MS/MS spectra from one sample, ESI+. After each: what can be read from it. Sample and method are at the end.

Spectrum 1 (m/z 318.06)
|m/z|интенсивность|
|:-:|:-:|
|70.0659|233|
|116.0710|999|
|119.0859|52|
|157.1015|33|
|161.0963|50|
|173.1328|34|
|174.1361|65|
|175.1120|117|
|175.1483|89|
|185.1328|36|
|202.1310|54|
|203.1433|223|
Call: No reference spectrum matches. Formula: undetermined. Small ions: 116.0710 C5H10NO2+, 70.0659 C4H8N+. Often a marker: 70.0659 (proline immonium); isomers are possible. Retention 30.3 min.

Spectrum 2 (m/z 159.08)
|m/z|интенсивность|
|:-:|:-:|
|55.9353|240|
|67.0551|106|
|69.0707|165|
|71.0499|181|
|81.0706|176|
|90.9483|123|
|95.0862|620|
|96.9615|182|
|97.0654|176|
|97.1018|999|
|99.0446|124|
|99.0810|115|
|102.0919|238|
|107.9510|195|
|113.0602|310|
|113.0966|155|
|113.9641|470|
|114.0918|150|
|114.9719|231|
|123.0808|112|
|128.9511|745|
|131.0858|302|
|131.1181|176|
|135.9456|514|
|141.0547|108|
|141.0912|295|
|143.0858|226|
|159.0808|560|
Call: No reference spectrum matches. Formula: undetermined. Small ions: 143.0858 C11H11+, 131.0858 C10H11+, 123.0808 C8H11O+, 97.1018 C7H13+, 97.0654 C6H9O+, 95.0862 C7H11+, 81.0706 C6H9+, 71.0499 C4H7O+, 69.0707 C5H9+, 67.0551 C5H7+. Retention 30.3 min.

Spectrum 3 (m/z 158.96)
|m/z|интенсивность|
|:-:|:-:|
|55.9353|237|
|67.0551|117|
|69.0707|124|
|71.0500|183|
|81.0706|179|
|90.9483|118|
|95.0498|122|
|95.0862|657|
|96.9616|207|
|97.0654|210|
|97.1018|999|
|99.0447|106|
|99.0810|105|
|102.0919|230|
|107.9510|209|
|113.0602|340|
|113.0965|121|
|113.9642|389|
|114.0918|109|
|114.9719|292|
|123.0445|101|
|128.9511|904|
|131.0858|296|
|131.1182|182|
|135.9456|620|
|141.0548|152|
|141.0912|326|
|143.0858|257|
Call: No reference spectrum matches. Formula: undetermined. Retention 30.3 min.

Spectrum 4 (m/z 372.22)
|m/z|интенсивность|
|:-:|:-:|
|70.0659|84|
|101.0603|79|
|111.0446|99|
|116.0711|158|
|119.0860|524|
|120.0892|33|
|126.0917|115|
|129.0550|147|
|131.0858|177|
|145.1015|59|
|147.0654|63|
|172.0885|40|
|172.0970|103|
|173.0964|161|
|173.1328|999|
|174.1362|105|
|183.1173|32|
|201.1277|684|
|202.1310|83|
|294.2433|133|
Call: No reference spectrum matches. Formula: undetermined. Small ions: 173.1328 C13H17+, 145.1015 C11H13+, 131.0858 C10H11+, 129.0550 C6H9O3+, 126.0917 C7H12NO+, 119.0860 C9H11+, 116.0711 C5H10NO2+, 111.0446 C6H7O2+, 101.0603 C5H9O2+, 70.0659 C4H8N+. Retention 30.3 min.

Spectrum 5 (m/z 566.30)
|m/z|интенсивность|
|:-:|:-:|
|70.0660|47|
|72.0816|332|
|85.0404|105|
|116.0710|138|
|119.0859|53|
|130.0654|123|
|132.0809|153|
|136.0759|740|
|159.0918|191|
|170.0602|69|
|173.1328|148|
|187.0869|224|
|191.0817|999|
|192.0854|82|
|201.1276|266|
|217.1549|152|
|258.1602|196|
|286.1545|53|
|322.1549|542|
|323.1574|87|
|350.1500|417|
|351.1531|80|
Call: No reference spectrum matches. Formula: undetermined. Small ions: 173.1328 C13H17+, 159.0918 C10H11N2+, 132.0809 C9H10N+, 130.0654 C9H8N+, 119.0859 C9H11+, 116.0710 C5H10NO2+, 85.0404 C3H5N2O+, 72.0816 C4H10N+. Often a marker: 159.0918 (tryptophan immonium); isomers are possible. Retention 30.3 min.

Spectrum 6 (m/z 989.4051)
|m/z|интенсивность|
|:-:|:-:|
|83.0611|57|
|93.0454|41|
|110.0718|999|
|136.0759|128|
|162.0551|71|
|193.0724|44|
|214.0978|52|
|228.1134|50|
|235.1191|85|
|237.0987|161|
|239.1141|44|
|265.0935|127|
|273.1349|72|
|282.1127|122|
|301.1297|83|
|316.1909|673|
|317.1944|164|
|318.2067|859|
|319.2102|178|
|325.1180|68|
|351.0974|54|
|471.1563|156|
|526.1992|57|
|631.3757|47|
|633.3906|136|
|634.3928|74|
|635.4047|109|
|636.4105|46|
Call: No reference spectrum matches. Formula: undetermined. Small ions: 110.0718 C5H8N3+, 83.0611 C4H7N2+. Often a marker: 110.0718 (histidine immonium); isomers are possible. Retention 30.4 min.

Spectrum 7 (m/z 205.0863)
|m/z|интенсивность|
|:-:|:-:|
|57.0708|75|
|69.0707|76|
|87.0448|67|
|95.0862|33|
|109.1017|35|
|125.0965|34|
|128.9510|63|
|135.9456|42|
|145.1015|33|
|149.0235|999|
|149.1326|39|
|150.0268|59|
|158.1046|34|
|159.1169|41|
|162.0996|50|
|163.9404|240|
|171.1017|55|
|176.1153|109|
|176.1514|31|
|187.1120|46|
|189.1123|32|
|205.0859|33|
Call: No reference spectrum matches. Formula: undetermined. Small ions: 87.0448 C4H7O2+, 69.0707 C5H9+, 57.0708 C4H9+. Retention 30.4 min.

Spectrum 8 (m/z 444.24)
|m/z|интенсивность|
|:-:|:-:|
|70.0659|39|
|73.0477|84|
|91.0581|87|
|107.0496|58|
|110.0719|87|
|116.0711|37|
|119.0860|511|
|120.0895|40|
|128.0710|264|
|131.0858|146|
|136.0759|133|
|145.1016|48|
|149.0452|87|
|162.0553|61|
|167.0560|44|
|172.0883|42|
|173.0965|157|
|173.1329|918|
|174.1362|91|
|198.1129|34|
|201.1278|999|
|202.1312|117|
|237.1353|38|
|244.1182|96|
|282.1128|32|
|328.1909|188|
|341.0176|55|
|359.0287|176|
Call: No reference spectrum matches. Formula: undetermined. Small ions: 173.1329 C13H17+, 149.0452 C5H9O5+, 131.0858 C10H11+, 128.0710 C6H10NO2+, 119.0860 C9H11+, 110.0719 C5H8N3+, 107.0496 C7H7O+. Retention 30.4 min.

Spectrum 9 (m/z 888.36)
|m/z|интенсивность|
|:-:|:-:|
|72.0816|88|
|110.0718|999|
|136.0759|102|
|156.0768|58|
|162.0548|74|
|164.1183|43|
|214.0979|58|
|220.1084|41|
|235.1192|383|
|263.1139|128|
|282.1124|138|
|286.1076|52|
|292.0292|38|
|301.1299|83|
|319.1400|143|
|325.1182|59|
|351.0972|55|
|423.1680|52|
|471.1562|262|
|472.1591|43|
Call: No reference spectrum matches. Formula: undetermined. Small ions: 156.0768 C6H10N3O2+, 110.0718 C5H8N3+, 72.0816 C4H10N+. Often a marker: 110.0718 (histidine immonium); isomers are possible. Retention 30.4 min.

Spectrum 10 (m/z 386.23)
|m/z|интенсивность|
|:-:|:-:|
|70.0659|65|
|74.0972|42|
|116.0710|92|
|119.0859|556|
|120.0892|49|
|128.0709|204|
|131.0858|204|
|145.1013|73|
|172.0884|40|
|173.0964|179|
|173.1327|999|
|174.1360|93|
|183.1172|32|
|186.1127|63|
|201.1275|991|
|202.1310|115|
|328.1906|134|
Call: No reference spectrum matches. Formula: undetermined. Small ions: 173.1327 C13H17+, 145.1013 C11H13+, 131.0858 C10H11+, 119.0859 C9H11+, 116.0710 C5H10NO2+, 70.0659 C4H8N+. Retention 30.4 min.

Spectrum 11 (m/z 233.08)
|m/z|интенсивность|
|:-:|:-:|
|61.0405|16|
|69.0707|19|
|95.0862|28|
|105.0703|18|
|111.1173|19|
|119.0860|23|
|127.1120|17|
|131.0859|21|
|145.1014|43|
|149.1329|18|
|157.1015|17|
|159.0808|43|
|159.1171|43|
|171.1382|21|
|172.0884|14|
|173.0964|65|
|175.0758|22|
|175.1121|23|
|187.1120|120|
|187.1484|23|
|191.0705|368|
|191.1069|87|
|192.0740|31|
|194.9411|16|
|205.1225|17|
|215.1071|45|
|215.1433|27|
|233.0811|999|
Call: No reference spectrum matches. Formula: undetermined. Small ions: 145.1014 C11H13+, 131.0859 C10H11+, 119.0860 C9H11+, 95.0862 C7H11+, 69.0707 C5H9+. Retention 30.4 min.

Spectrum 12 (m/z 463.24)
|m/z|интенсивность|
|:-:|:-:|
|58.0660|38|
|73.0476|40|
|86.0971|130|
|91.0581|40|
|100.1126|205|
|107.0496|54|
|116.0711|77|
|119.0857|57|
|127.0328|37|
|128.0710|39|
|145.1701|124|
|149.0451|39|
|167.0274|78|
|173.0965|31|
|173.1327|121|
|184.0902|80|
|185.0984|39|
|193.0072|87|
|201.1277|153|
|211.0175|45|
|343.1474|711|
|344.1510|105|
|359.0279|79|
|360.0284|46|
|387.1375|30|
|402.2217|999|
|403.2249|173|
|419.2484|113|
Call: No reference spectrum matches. Formula: undetermined. Small ions: 173.1327 C13H17+, 145.1701 C8H21N2+, 119.0857 C9H11+, 116.0711 C5H10NO2+, 107.0496 C7H7O+, 100.1126 C6H14N+, 86.0971 C5H12N+. Retention 30.4 min.

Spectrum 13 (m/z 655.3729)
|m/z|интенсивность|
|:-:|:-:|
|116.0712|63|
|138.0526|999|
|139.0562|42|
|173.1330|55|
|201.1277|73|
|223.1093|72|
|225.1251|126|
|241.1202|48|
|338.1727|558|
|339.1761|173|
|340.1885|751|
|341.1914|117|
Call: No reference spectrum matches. Formula: undetermined. Small ions: 173.1330 C13H17+, 116.0712 C5H10NO2+. Retention 30.4 min.

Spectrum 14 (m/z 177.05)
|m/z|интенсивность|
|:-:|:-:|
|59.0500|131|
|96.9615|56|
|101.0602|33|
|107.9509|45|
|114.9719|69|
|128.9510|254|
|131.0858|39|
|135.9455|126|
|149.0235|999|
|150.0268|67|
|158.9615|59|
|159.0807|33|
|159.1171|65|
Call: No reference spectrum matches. Formula: undetermined. Retention 30.4 min.

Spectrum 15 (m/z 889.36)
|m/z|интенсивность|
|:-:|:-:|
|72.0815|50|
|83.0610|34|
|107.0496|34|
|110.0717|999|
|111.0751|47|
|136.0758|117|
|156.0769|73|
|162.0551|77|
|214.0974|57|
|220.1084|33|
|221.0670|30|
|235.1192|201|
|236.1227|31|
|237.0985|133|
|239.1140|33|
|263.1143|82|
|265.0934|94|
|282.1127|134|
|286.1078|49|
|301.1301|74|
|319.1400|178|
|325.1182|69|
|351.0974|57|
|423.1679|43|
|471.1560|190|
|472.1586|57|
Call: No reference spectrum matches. Formula: undetermined. Small ions: 156.0769 C6H10N3O2+, 110.0717 C5H8N3+, 72.0815 C4H10N+. Often a marker: 110.0717 (histidine immonium); isomers are possible. Retention 30.4 min.

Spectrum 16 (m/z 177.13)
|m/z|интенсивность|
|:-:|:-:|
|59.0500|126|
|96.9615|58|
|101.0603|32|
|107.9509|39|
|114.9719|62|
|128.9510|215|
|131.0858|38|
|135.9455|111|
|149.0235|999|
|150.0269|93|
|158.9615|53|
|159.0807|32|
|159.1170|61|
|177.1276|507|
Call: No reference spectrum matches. Formula: undetermined. Small ions: 59.0500 C3H7O+. Retention 30.5 min.

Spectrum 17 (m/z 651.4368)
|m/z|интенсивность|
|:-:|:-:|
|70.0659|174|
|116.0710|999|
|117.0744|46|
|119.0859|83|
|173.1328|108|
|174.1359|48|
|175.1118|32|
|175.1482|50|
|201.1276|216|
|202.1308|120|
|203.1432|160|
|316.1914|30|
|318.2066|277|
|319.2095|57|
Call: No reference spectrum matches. Formula: undetermined. Small ions: 173.1328 C13H17+, 119.0859 C9H11+, 116.0710 C5H10NO2+, 70.0659 C4H8N+. Often a marker: 70.0659 (proline immonium); isomers are possible. Retention 30.5 min.

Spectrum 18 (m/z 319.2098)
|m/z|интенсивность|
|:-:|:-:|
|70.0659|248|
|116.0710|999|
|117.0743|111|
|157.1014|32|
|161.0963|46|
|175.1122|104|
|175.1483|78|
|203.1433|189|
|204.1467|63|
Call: Ion formula probably C19H28NO3+. The selected precursor is its M+1 isotope peak. Confidence 0.58. Retention 30.5 min.

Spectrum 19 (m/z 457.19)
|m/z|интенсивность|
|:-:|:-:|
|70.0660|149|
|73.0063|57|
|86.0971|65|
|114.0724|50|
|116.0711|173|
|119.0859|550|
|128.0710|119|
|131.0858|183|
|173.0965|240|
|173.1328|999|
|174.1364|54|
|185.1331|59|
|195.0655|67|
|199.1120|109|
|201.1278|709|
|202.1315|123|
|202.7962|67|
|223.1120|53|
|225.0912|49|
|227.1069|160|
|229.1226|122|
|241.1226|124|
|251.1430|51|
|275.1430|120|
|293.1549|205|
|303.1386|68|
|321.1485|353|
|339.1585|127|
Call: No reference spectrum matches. Formula: undetermined. Small ions: 173.1328 C13H17+, 131.0858 C10H11+, 128.0710 C6H10NO2+, 119.0859 C9H11+, 116.0711 C5H10NO2+, 86.0971 C5H12N+, 70.0660 C4H8N+. Retention 30.5 min.

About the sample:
Species: Aspergillus aculeatus
MS platform: Q Exactive
Study: FAC-MS A terreus
